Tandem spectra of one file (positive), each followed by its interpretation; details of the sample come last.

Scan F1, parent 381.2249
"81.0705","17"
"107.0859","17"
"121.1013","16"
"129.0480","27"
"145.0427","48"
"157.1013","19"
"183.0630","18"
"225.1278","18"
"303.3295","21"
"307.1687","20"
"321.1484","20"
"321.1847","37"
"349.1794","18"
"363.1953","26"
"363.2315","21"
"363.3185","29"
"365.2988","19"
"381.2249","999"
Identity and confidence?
Small ions: 157.1013 C12H13+, 121.1013 C9H13+, 107.0859 C8H11+, 81.0705 C6H9+. RT = 744 s

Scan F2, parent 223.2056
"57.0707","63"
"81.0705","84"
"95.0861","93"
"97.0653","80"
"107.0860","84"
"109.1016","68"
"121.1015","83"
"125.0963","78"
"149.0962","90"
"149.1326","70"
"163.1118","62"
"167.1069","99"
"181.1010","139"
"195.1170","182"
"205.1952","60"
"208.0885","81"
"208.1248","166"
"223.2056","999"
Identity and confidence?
The ion is C15H27O+. Confidence 0.99. RT = 749 s.
Fragment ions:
  m/z 223.2056 C15H27O+ precursor
  m/z 205.1952 C15H25+ (H2O lost)
  m/z 149.1326 C11H17+ (C4H10O lost)
  m/z 125.0963 C8H13O+ (C7H14 lost)
  m/z 121.1015 C9H13+ (C6H14O lost)
  m/z 109.1016 C8H13+ (C7H14O lost)
  m/z 107.0860 C8H11+ (C7H16O lost)
  m/z 97.0653 C6H9O+ (C9H18 lost)
  m/z 95.0861 C7H11+ (C8H16O lost)
  m/z 81.0705 C6H9+ (C9H18O lost)
  m/z 57.0707 C4H9+ (C11H18O lost)
Possible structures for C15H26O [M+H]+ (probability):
  Bisabolol, CC(C)=CCCC(C)(O)C1CC=C(C)CC1 (24%)
  not listed (76%)

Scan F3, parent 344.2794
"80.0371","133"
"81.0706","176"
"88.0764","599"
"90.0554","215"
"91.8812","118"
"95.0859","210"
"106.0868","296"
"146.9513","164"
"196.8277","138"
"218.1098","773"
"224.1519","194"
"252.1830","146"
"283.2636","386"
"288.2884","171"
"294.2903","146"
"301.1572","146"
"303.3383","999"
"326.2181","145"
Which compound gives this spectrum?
Small ions: 106.0868 C4H12NO2+, 95.0859 C7H11+, 90.0554 C3H8NO2+, 88.0764 C4H10NO+, 81.0706 C6H9+. RT = 761 s

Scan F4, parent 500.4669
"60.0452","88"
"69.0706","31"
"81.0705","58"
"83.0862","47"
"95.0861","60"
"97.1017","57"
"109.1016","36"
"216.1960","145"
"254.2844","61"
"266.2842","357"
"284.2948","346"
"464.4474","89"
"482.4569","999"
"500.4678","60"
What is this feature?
A weak lead: Cer 30:0;O3, C30H61NO4, [M+H]+. Confidence 0.53. RT = 808 s.
Fragment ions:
  m/z 500.4678 C30H62NO4+ precursor
  m/z 482.4569 C30H60NO3+ (H2O lost)
  m/z 464.4474 C30H58NO2+ (2 H2O lost)
  m/z 284.2948 C18H38NO+
  m/z 266.2842 C18H36N+
  m/z 254.2844 C17H36N+
  m/z 216.1960 C12H26NO2+
  m/z 97.1017 C7H13+
  m/z 95.0861 C7H11+
  m/z 83.0862 C6H11+
  m/z 81.0705 C6H9+
  m/z 60.0452 C2H6NO+

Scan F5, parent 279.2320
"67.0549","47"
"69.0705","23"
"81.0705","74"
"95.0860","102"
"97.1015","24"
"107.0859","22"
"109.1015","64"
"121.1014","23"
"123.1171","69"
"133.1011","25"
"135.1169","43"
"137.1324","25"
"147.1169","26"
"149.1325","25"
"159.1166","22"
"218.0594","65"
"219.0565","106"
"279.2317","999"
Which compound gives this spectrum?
The ion is C18H31O2+. Confidence 0.99. RT = 816 s.
Fragment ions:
  m/z 279.2317 C18H31O2+ precursor
  m/z 149.1325 C11H17+ (C7H14O2 lost)
  m/z 147.1169 C11H15+ (C7H16O2 lost)
  m/z 137.1324 C10H17+ (C8H14O2 lost)
  m/z 135.1169 C10H15+ (C8H16O2 lost)
  m/z 133.1011 C10H13+ (C8H18O2 lost)
  m/z 123.1171 C9H15+ (C9H16O2 lost)
  m/z 121.1014 C9H13+ (C9H18O2 lost)
  m/z 109.1015 C8H13+ (C10H18O2 lost)
  m/z 107.0859 C8H11+ (C10H20O2 lost)
  m/z 97.1015 C7H13+ (C11H18O2 lost)
  m/z 95.0860 C7H11+ (C11H20O2 lost)
  m/z 81.0705 C6H9+ (C12H22O2 lost)
  m/z 69.0705 C5H9+
  m/z 67.0549 C5H7+

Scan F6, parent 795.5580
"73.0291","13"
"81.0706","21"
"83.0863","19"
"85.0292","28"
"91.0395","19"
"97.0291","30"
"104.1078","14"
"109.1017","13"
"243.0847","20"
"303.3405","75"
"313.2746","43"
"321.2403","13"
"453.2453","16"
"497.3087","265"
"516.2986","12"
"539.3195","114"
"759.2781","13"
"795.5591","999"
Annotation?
Ion C43H80NaO11+, likely [M+Na]+ of C43H80O11; structure open. Confidence 0.89. RT = 817 s.
Fragment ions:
  m/z 795.5591 C43H80NaO11+ precursor
  m/z 539.3195 C27H48NaO9+
  m/z 497.3087 C25H46NaO8+
  m/z 321.2403 C18H34NaO3+
  m/z 313.2746 C19H37O3+
  m/z 243.0847 C9H16NaO6+
  m/z 109.1017 C8H13+
  m/z 97.0291 C5H5O2+
  m/z 91.0395 C3H7O3+
  m/z 85.0292 C4H5O2+
  m/z 83.0863 C6H11+
  m/z 81.0706 C6H9+
  m/z 73.0291 C3H5O2+

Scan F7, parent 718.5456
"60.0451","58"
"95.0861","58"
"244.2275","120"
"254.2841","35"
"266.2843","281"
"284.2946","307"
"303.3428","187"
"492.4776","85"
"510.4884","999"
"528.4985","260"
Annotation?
Ion C39H76NO10+, likely [M+H]+ of C39H75NO10; structure open. Confidence 0.92. RT = 818 s.
Fragment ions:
  m/z 528.4985 C32H66NO4+ (C7H10O6 lost)
  m/z 510.4884 C32H64NO3+
  m/z 492.4776 C32H62NO2+
  m/z 284.2946 C18H38NO+
  m/z 266.2843 C18H36N+
  m/z 244.2275 C14H30NO2+
  m/z 95.0861 C7H11+
  m/z 60.0451 C2H6NO+
Possible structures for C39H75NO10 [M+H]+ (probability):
  CCCCCCCCCCCCCCCC(O)C(COC1OC(C(=O)OC)C(O)C(O)C1O)NC(=O)C(O)CCCCCCCCCCCC (16%)
  not listed (84%)

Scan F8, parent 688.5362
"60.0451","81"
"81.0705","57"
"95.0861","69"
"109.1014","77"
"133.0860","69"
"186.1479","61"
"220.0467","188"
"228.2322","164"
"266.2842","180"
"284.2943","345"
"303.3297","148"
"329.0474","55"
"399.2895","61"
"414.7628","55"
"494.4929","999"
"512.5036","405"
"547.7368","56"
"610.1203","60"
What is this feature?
Likely alpha-glucuronyl ceramide, CCCCCCCCCCCCCCCC(O)C(COC1OC(C(=O)O)C(O)C(O)C1O)NC(=O)CCCCCCCCCCCCC or a close isomer (C38H73NO9, [M+H]+). Confidence 0.72. RT = 874 s.
Fragment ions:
  m/z 512.5036 C32H66NO3+ (C6H8O6 lost)
  m/z 494.4929 C32H64NO2+ (C6H10O7 lost)
  m/z 266.2842 C18H36N+
  m/z 228.2322 C14H30NO+
  m/z 220.0467 C7H10NO7+
  m/z 109.1014 C8H13+
  m/z 95.0861 C7H11+
  m/z 81.0705 C6H9+
  m/z 60.0451 C2H6NO+
Possible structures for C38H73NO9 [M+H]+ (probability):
  alpha-glucuronyl ceramide, CCCCCCCCCCCCCCCC(O)C(COC1OC(C(=O)O)C(O)C(O)C1O)NC(=O)CCCCCCCCCCCCC (72%)
  not listed (28%)

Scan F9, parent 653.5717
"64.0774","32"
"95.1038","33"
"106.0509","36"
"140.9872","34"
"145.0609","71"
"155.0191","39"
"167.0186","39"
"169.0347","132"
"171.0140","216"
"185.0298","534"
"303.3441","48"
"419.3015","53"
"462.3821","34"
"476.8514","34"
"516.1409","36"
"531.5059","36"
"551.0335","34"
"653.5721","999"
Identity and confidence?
Small ions: 145.0609 C5H9N2O3+, 106.0509 C3H8NO3+. RT = 899 s

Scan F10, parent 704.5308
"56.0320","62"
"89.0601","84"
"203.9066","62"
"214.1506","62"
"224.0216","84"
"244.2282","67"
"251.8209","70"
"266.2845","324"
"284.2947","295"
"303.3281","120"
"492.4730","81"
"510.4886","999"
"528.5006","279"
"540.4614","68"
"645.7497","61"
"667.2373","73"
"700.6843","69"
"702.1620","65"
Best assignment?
Tentatively Alpha-Galactouronosylceramide II, CCCCCCCCCCCCCCCC(O)C(COC1OC(C(=O)O)C(O)C(O)C1O)NC(=O)C(O)CCCCCCCCCCCC or a related isomer (C38H73NO10, [M+H]+). Confidence 0.67. RT = 916 s.
Fragment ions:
  m/z 528.5006 C32H66NO4+ (C6H8O6 lost)
  m/z 510.4886 C32H64NO3+ (C6H10O7 lost)
  m/z 284.2947 C18H38NO+
  m/z 266.2845 C18H36N+
  m/z 244.2282 C14H30NO2+
Possible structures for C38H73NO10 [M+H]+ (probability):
  Alpha-Galactouronosylceramide II, CCCCCCCCCCCCCCCC(O)C(COC1OC(C(=O)O)C(O)C(O)C1O)NC(=O)C(O)CCCCCCCCCCCC (67%)
  not listed (33%)

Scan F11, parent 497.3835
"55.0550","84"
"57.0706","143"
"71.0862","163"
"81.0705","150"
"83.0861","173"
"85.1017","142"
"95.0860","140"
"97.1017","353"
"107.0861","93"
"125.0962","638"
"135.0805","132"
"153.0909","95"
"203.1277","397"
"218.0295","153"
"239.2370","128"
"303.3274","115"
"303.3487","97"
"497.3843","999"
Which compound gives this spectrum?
Tentative composition C29H53O6+. RT = 941 s.
Fragment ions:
  m/z 497.3843 C29H53O6+ precursor
  m/z 239.2370 C16H31O+
  m/z 203.1277 C10H19O4+
  m/z 153.0909 C9H13O2+
  m/z 135.0805 C9H11O+
  m/z 125.0962 C8H13O+
  m/z 107.0861 C8H11+
  m/z 97.1017 C7H13+
  m/z 95.0860 C7H11+
  m/z 85.1017 C6H13+
  m/z 83.0861 C6H11+
  m/z 81.0705 C6H9+
  m/z 71.0862 C5H11+
  m/z 57.0706 C4H9+
  m/z 55.0550 C4H7+

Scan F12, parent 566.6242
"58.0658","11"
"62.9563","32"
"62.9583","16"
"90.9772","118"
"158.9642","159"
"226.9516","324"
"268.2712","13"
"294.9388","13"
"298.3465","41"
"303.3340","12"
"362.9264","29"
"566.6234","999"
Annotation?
Reads as inorganic or metal-containing ion. Confidence 0.65. RT = 951 s

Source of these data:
Listed for the study as a whole: Synechococcus, environmental samples
MS platform: Orbitrap QExactive HF
Preparation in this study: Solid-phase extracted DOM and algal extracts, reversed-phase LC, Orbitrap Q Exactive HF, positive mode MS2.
Material: marine DOM
Title: DOM Interlab-LCMS 2021 - lab15
